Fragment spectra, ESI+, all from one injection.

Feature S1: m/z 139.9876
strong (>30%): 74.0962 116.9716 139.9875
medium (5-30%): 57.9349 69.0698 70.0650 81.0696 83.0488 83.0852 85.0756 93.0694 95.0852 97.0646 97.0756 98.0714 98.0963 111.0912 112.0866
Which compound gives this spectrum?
Reads as inorganic or metal-containing ion. This scan alone may not settle the call. (p = 0.78). RT = 8.1 min

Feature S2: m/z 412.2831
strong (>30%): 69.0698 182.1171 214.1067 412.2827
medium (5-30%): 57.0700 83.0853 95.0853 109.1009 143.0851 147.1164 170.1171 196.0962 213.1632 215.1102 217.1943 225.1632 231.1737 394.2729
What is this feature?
Composition C26H38NO3+; not identified further. (p = 0.99). RT = 8.1 min.
Annotated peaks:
57.0700: C4H9+
69.0698: C5H9+
83.0853: C6H11+
95.0853: C7H11+
109.1009: C8H13+
143.0851: C11H11+
147.1164: C11H15+
170.1171: C9H16NO2+
182.1171: C10H16NO2+
196.0962: C10H14NO3+
213.1632: C16H21+
217.1943: C16H25+
225.1632: C17H21+
231.1737: C16H23O+
394.2729: C26H36NO2+ (H2O lost)
412.2827: precursor

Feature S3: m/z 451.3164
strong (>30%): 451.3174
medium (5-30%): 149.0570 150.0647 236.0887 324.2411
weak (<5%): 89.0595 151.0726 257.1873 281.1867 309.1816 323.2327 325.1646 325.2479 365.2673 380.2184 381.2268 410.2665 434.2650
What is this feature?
Ion C28H44NaO3+, likely [M+Na]+ of C28H44O3; structure open. This scan alone may not settle the call. (p = 0.75). RT = 8.1 min.
Annotated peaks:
149.0570: C7H10NaO2+
151.0726: C7H12NaO2+
257.1873: C16H26NaO+
281.1867: C18H26NaO+
309.1816: C19H26NaO2+
323.2327: C21H32NaO+
324.2411: C21H33NaO+•
451.3174: precursor

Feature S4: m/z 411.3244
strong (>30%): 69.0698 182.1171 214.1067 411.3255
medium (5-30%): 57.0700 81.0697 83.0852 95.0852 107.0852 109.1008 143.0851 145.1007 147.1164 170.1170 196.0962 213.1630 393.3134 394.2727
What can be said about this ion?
Composition C28H43O2+; not identified further. This scan alone may not settle the call. RT = 8.1 min

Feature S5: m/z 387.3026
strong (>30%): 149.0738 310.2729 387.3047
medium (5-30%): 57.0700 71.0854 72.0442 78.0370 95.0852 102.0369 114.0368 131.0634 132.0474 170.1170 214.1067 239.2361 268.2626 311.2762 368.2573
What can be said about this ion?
Ion C21H43N2O2S+, likely [M+H]+ of C21H42N2O2S; structure open. (p = 0.81). RT = 8.1 min.
Annotated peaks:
57.0700: C4H9+
71.0854: C5H11+
72.0442: C3H6NO+
78.0370: C2H8NS+
95.0852: C7H11+
102.0369: C4H8NS+
114.0368: C5H8NS+
131.0634: C5H11N2S+
132.0474: C5H10NOS+
149.0738: C5H13N2OS+
170.1170: C9H16NO2+
239.2361: C16H31O+
268.2626: C17H34NO+
310.2729: C19H36NO2+ (C2H7NS lost)
387.3047: precursor
Possible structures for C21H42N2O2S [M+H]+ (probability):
0.14 CCCCCCCCCCCCCCCC(=O)NCCC(=O)NCCS (in silico)
0.86 something else

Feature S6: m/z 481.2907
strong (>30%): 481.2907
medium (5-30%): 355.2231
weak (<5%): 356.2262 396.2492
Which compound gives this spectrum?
Ion C28H42NaO5+, likely [M+Na]+ of C28H42O5; structure open. Class: Prenol lipids. (p = 0.84). RT = 8.1 min.
Annotated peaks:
355.2231: C21H32NaO3+
481.2907: precursor
Possible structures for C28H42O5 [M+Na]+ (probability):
0.30 Chaxine B, CC(C)C(C)C=CC(C)C1CCC2C(=CC(=O)OC3(C)CCC(O)CC3=O)C(=O)CCC21C
0.05 CC(C)C(C)C=CC(C)C1CCC2C(=CC(=O)OC3CCC(C)(O)C(=O)C3)C(=O)CCC21C
0.65 something else

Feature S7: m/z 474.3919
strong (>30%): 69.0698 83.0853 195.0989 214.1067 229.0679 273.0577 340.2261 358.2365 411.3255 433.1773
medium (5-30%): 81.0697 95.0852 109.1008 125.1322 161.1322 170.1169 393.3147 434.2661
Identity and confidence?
Best ion formula, uncertain: C30H52NO3+. This scan alone may not settle the call. RT = 8.1 min

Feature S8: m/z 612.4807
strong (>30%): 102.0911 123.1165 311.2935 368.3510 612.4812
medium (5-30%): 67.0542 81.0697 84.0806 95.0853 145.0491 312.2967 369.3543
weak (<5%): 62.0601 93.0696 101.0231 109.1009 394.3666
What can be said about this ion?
Best ion formula, uncertain: C35H66NO7+. (p = 0.62). RT = 8.1 min.
Annotated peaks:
62.0601: C2H8NO+
67.0542: C5H7+
81.0697: C6H9+
84.0806: C5H10N+
95.0853: C7H11+
102.0911: C5H12NO+
123.1165: C9H15+
145.0491: C6H9O4+
311.2935: C20H39O2+
368.3510: C23H46NO2+
394.3666: C25H48NO2+
612.4812: precursor
Possible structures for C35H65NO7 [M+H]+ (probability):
0.20 CCCCCCCCCCCCCCCCCC(=O)OCCN1C(C)(C)CC(OC(=O)CCC(=O)OCCO)CC1(C)C (in silico)
0.80 something else

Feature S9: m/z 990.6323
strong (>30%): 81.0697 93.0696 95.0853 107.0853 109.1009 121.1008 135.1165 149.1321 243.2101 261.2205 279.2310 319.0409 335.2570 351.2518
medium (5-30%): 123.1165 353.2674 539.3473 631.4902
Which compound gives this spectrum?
Fragments with one fitting formula: 149.1321 C11H17+, 135.1165 C10H15+, 123.1165 C9H15+, 109.1009 C8H13+, 107.0853 C8H11+, 95.0853 C7H11+, 93.0696 C7H9+, 81.0697 C6H9+. RT = 8.1 min

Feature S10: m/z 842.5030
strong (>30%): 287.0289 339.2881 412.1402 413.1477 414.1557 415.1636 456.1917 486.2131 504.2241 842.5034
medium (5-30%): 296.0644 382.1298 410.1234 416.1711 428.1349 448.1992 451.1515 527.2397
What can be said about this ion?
Not annotated. RT = 8.1 min

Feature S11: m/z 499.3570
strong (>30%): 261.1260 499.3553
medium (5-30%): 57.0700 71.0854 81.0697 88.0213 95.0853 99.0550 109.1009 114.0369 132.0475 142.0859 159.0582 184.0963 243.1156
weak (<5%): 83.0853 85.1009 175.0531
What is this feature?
Best ion formula, uncertain: C27H51N2O4S+. (p = 0.71). RT = 8.1 min.
Annotated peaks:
57.0700: C4H9+
71.0854: C5H11+
81.0697: C6H9+
83.0853: C6H11+
85.1009: C6H13+
88.0213: C3H6NS+
95.0853: C7H11+
99.0550: C4H7N2O+
109.1009: C8H13+
114.0369: C5H8NS+
132.0475: C5H10NOS+
142.0859: C7H12NO2+
159.0582: C6H11N2OS+
184.0963: C9H14NO3+
499.3553: precursor

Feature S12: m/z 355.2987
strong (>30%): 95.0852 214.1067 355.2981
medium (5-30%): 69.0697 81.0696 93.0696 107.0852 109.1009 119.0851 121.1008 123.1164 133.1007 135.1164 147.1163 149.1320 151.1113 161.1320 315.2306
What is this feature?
Composition C25H39O+; not identified further. This scan alone may not settle the call. (p = 0.93). RT = 8.1 min.
Annotated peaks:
69.0697: C5H9+
81.0696: C6H9+
93.0696: C7H9+
95.0852: C7H11+
107.0852: C8H11+
109.1009: C8H13+
119.0851: C9H11+
123.1164: C9H15+
133.1007: C10H13+
135.1164: C10H15+
147.1163: C11H15+
149.1320: C11H17+
151.1113: C10H15O+
161.1320: C12H17+
355.2981: precursor

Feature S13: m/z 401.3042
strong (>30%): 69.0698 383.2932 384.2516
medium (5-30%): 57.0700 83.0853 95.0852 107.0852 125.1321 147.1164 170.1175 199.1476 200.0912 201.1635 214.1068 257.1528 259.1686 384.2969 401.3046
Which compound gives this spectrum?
Ion C26H41O3+, likely [M+H]+ of C26H40O3; structure open. (p = 0.85). RT = 8.1 min.
Annotated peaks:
57.0700: C4H9+
69.0698: C5H9+
83.0853: C6H11+
95.0852: C7H11+
107.0852: C8H11+
125.1321: C9H17+
147.1164: C11H15+
199.1476: C15H19+
201.1635: C15H21+
257.1528: C17H21O2+
259.1686: C17H23O2+
383.2932: C26H39O2+ (H2O lost)
401.3046: precursor

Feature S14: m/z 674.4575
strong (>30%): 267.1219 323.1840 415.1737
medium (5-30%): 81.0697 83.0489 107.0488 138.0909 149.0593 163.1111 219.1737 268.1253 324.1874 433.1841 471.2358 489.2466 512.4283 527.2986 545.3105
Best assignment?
[M+NH4]+ of C39H60O8, probably CC(C)(C)c1cc(CCC(=O)OCC(CO)(CO)COC(=O)CCc2cc(C(C)(C)C)c(O)c(C(C)(C)C)c2)cc(C(C)(C)C)c1O. Class: Benzene and substituted derivatives. (p = 0.76). RT = 8.2 min.
Annotated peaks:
81.0697: C6H9+
83.0489: C5H7O+
107.0488: C7H7O+ hydroxybenzyl
149.0593: C9H9O2+
163.1111: C11H15O+
219.1737: C15H23O+ (piece *Cc1cc(C(C)(C)C)c(O)c(C(C)(C)C)c1)
267.1219: C14H19O5+
323.1840: C18H27O5+
433.1841: C23H29O8+
489.2466: C27H37O8+
512.4283: C30H58NO5+
545.3105: C31H45O8+
Possible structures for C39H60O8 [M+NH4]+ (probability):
0.76 CC(C)(C)c1cc(CCC(=O)OCC(CO)(CO)COC(=O)CCc2cc(C(C)(C)C)c(O)c(C(C)(C)C)c2)cc(C(C)(C)C)c1O
0.24 something else

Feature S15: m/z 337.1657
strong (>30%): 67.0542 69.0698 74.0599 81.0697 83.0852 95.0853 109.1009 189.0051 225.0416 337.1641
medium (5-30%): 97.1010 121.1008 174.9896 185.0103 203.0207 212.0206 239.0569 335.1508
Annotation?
Fragments with one fitting formula: 109.1009 C8H13+, 97.1010 C7H13+, 95.0853 C7H11+, 83.0852 C6H11+, 81.0697 C6H9+, 74.0599 C3H8NO+, 69.0698 C5H9+, 67.0542 C5H7+. RT = 8.2 min

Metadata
Organism or sample type: Alternaria
Mass spectrometer: Q Exactive
Material: fungal culture extract
Method: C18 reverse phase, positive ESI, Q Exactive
Time: 3 weeks
Extract: ethyl acetate
Dataset: Chemical and Genetic Fungal Diversity
Repository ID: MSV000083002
